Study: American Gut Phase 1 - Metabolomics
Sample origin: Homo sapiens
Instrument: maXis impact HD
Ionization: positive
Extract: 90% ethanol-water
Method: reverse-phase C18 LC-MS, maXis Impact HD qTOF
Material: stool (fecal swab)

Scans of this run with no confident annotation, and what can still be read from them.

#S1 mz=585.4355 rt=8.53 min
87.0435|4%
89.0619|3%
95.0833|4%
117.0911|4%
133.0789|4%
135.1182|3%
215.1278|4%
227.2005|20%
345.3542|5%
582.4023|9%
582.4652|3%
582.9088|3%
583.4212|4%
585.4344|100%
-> Ion formula probably C31H62NaO8+. A better scan would help confirm this.

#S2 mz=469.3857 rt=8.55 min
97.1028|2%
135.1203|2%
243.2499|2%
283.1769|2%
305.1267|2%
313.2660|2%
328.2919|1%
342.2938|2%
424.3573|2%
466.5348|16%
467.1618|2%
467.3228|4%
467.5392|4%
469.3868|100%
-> The ion is C26H54NaO5+. This ion alone may not settle the call.

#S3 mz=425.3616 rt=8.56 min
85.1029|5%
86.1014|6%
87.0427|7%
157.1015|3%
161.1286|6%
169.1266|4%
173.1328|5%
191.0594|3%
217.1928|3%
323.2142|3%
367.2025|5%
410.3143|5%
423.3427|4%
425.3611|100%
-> Ion formula probably C26H49O4+. A better scan would help confirm this.

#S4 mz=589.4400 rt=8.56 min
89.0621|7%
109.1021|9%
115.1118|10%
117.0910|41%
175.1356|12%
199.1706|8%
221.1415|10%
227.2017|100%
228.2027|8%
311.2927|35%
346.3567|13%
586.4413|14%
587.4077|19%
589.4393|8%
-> Fragments with one fitting formula: 117.0910 C6H13O2+, 115.1118 C7H15O+.

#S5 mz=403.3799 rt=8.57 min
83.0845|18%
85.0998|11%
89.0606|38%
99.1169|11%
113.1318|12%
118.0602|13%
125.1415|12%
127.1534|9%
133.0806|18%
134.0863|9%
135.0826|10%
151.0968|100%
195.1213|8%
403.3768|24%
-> Ion C24H51O4+, likely [M+H]+ of C24H50O4; structure open. A better scan would help confirm this. (p = 0.85).
Chance of each structure for C24H50O4 [M+H]+: 2-[2-(2-octadecoxyethoxy)ethoxy]ethanol, CCCCCCCCCCCCCCCCCCOCCOCCOCCO 31%; something else 69%
Fragment ions: m/z 99.1169 C7H15+; m/z 113.1318 C8H17+; m/z 151.0968 C6H15O4+; m/z 403.3768 C24H51O4+ (precursor)

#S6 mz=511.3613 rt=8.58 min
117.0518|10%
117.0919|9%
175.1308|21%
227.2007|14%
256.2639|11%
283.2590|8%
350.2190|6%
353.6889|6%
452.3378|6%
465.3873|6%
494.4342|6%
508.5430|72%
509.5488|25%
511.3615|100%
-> Ion formula probably C27H52NaO7+. This ion alone may not settle the call. Much of the strong signal is not assigned to this ion.

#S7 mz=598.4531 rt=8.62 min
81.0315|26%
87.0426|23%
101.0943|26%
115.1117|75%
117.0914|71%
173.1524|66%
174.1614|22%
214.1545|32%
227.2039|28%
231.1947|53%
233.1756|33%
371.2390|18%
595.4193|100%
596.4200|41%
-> Ion formula probably C30H64NO10+. A better scan would help confirm this.

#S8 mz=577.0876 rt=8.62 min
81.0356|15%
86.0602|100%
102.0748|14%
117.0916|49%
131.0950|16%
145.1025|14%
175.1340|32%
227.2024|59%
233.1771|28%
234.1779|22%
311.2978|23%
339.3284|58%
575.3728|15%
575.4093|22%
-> Fragments with one fitting formula: 117.0916 C6H13O2+, 86.0602 C4H8NO+.

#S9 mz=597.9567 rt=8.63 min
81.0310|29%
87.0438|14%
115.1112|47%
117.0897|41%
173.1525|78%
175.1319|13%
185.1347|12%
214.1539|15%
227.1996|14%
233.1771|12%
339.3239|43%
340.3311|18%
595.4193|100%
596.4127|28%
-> Fragments with one fitting formula: 87.0438 C4H7O2+.

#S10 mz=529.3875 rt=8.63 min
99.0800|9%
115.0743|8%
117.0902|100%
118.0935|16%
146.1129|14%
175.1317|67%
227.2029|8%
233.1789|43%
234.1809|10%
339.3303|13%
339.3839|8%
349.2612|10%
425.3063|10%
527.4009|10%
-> Ion formula probably C33H53O5+. A better scan would help confirm this.

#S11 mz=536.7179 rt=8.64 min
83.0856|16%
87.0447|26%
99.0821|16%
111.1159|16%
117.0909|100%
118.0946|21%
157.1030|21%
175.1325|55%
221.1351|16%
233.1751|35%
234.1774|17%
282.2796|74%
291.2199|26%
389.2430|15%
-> Fragments with one fitting formula: 117.0909 C6H13O2+, 87.0447 C4H7O2+, 83.0856 C6H11+.

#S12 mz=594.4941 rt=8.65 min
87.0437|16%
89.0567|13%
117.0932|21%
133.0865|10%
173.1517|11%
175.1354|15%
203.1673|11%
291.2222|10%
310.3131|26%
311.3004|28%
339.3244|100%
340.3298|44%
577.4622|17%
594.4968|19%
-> Ion formula probably C32H68NO8+. This ion alone may not settle the call. Much of the strong signal is not assigned to this ion.

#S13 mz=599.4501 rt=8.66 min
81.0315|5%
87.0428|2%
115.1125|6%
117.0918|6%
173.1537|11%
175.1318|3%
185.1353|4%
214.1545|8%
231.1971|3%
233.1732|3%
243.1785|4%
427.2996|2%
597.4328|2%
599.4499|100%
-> Ion formula probably C32H64NaO8+. This ion alone may not settle the call.

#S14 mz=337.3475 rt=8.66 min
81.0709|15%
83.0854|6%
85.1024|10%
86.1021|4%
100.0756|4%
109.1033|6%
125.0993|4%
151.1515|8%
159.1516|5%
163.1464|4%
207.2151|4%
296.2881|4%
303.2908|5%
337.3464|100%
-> Ion formula probably C23H45O+. A better scan would help confirm this.

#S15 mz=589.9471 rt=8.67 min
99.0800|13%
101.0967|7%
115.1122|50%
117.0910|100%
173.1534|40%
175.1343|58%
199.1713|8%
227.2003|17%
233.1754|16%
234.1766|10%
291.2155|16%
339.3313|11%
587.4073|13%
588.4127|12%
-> Fragments with one fitting formula: 173.1534 C10H21O2+, 117.0910 C6H13O2+, 115.1122 C7H15O+.

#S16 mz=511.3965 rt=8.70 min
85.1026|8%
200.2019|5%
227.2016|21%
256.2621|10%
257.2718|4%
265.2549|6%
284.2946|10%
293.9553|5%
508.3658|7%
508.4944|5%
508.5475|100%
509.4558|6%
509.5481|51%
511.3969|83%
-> Ion formula probably C28H56NaO6+. A better scan would help confirm this. Much of the strong signal is not assigned to this ion.

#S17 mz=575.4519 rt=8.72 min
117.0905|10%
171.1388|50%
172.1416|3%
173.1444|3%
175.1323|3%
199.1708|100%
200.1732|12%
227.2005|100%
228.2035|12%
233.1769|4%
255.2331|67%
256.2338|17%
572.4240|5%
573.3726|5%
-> Ion formula probably C32H63O8+. A better scan would help confirm this. (p = 0.82).
Fragment ions: m/z 117.0905 C6H13O2+; m/z 171.1388 C10H19O2+; m/z 227.2005 C14H27O2+; m/z 255.2331 C16H31O2+

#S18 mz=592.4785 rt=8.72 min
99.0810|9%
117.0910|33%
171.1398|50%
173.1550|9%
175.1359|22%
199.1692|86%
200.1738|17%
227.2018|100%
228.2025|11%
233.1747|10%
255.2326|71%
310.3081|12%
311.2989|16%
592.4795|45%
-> Ion formula probably C32H66NO8+. This ion alone may not settle the call. (p = 0.80).
Fragment ions: m/z 99.0810 C6H11O+; m/z 117.0910 C6H13O2+; m/z 175.1359 C12H17N+•; m/z 199.1692 C12H23O2+; m/z 233.1747 C12H25O4+; m/z 255.2326 C16H31O2+; m/z 592.4795 C32H66NO8+ (precursor)

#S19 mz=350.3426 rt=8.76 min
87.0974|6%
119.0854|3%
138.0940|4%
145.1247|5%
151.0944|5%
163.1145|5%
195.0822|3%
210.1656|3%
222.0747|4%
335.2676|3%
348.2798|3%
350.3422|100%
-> Ion formula probably C23H44NO+. A better scan would help confirm this.

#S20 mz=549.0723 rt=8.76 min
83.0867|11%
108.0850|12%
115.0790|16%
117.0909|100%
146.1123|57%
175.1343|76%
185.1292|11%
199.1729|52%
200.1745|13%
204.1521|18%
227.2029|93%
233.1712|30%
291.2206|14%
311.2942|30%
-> Fragments with one fitting formula: 117.0909 C6H13O2+.

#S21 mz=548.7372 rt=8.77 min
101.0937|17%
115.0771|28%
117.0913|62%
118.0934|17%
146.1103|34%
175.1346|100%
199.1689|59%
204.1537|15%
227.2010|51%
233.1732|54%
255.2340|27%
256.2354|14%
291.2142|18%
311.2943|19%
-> Fragments with one fitting formula: 117.0913 C6H13O2+.

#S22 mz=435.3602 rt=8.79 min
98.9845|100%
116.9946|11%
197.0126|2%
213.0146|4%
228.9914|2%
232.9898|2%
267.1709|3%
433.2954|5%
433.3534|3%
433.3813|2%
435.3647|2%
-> [M+H]+ of C24H51O4P; best candidate, uncertain: Tris(2-ethylhexyl)phosphate, CCCCC(CC)COP(=O)(OCC(CC)CCCC)OCC(CC)CCCC. Likely class: Organic phosphoric acids and derivatives. (p = 0.67).
Chance of each structure for C24H51O4P [M+H]+: Tris(2-ethylhexyl)phosphate, CCCCC(CC)COP(=O)(OCC(CC)CCCC)OCC(CC)CCCC 67%; dodecyl dihexyl phosphate, CCCCCCCCCCCCOP(=O)(OCCCCCC)OCCCCCC 5%; something else 28%
Fragment ions: m/z 98.9845 H4O4P+; m/z 435.3647 C24H52O4P+ (precursor)

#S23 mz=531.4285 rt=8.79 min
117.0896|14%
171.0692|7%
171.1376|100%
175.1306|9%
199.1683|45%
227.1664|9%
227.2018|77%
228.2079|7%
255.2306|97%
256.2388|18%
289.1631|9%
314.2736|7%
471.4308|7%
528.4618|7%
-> Unknown.

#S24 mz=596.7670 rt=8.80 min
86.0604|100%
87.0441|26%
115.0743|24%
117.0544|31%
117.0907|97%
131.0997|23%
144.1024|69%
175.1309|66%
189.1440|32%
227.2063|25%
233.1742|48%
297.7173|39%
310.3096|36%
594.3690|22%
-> Fragments with one fitting formula: 144.1024 C7H14NO2+, 117.0907 C6H13O2+, 117.0544 C5H9O3+, 87.0441 C4H7O2+, 86.0604 C4H8NO+.

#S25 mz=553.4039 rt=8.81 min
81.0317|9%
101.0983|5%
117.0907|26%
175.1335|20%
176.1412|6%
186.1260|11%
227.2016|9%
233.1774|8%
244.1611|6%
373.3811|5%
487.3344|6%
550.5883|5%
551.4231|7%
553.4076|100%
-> Fragments with one fitting formula: 117.0907 C6H13O2+.

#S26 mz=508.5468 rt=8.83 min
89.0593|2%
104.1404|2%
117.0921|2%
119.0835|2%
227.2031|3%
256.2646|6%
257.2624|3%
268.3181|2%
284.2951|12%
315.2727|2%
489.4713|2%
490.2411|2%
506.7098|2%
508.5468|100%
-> Ion formula probably C34H70NO+. A better scan would help confirm this.

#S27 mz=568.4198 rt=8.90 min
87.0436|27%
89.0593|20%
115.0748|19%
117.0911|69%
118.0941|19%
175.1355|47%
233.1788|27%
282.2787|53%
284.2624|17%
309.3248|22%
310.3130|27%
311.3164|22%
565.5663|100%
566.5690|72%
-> Fragments with one fitting formula: 117.0911 C6H13O2+, 89.0593 C4H9O2+. Possible markers: 89.0593 (polyethylene glycol unit).

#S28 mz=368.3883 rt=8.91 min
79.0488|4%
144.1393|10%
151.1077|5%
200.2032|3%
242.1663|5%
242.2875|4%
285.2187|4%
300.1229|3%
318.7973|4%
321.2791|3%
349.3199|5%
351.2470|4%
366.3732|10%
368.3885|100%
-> Ion formula probably C24H50NO+.

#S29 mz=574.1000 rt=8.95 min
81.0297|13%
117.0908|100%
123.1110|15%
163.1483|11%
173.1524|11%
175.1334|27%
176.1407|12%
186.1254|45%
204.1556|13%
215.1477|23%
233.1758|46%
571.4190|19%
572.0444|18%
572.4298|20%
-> Fragments with one fitting formula: 163.1483 C12H19+, 117.0908 C6H13O2+.
